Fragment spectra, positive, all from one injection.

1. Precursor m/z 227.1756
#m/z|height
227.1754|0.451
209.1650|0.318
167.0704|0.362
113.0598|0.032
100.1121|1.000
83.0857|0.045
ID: Small ions: 100.1121 C6H14N+. Retention 3.3 min.

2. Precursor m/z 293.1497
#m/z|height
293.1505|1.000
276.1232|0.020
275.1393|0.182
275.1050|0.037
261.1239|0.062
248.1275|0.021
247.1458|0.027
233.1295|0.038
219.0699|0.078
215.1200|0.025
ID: Unknown. Retention 3.1 min.

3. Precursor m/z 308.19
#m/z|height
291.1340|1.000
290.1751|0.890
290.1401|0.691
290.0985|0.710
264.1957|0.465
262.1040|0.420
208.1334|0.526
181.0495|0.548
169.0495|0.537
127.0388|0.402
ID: Unassigned. Retention 3.2 min.

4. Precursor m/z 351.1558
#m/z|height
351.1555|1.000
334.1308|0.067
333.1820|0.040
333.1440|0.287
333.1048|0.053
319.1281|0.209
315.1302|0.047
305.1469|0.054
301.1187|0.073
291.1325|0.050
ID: Not annotated. Retention 3.3 min.

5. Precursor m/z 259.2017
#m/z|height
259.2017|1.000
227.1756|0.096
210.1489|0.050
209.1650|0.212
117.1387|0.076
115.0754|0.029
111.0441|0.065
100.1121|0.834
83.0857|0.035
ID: Small ions: 117.1387 C6H17N2+, 100.1121 C6H14N+. Retention 3.1 min.

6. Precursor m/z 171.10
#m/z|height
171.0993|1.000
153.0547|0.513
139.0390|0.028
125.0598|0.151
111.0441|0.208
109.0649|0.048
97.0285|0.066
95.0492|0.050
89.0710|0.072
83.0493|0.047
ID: Small ions: 125.0598 C7H9O2+, 111.0441 C6H7O2+, 109.0649 C7H9O+, 97.0285 C5H5O2+, 95.0492 C6H7O+, 83.0493 C5H7O+. Retention 3.1 min.

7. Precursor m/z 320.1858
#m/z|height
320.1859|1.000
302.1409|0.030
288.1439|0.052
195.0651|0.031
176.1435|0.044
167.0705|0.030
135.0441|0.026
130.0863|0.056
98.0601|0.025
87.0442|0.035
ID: Small ions: 130.0863 C6H12NO2+, 98.0601 C5H8NO+, 87.0442 C4H7O2+. Retention 3.3 min.

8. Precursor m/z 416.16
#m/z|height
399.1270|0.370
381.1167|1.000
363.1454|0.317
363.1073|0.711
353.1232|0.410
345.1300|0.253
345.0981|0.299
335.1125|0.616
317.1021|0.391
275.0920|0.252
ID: Not annotated. Retention 3.2 min.

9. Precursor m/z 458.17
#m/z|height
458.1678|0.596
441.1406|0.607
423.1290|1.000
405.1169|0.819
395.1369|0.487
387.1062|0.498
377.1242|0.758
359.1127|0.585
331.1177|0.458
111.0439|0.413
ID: Small ions: 111.0439 C6H7O2+. Retention 3.2 min.

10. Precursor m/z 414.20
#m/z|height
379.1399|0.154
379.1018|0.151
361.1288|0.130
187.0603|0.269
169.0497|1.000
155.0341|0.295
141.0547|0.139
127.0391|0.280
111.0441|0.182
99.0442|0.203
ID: Small ions: 169.0497 C8H9O4+, 155.0341 C7H7O4+, 141.0547 C7H9O3+, 127.0391 C6H7O3+, 111.0441 C6H7O2+, 99.0442 C5H7O2+. Retention 3.2 min.

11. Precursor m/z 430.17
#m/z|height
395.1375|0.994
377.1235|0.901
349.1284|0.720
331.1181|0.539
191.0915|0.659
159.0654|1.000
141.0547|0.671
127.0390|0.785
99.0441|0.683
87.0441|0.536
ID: Small ions: 159.0654 C7H11O4+, 141.0547 C7H9O3+, 127.0390 C6H7O3+, 99.0441 C5H7O2+, 87.0441 C4H7O2+. Retention 3.3 min.

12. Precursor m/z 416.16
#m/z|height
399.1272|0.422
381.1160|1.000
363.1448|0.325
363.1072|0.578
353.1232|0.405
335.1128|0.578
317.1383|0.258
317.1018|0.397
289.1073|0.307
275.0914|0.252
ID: Not annotated. Retention 3.3 min.

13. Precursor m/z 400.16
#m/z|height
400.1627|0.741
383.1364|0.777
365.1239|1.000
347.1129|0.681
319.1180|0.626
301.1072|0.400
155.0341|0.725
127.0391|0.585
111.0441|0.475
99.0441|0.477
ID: Small ions: 155.0341 C7H7O4+, 127.0391 C6H7O3+, 111.0441 C6H7O2+, 99.0441 C5H7O2+. Retention 3.3 min.

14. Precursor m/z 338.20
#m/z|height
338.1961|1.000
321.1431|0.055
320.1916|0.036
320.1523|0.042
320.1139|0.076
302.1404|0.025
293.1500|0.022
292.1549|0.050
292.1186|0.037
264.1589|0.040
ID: Unknown. Retention 3.3 min.

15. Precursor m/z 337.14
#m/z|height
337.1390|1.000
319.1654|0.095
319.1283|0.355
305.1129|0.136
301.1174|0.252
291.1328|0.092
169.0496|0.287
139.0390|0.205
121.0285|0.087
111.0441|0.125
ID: Small ions: 139.0390 C7H7O3+, 111.0441 C6H7O2+. Retention 3.1 min.

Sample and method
Source given for the study: environmental samples
Acquired on: Q Exactive
Sample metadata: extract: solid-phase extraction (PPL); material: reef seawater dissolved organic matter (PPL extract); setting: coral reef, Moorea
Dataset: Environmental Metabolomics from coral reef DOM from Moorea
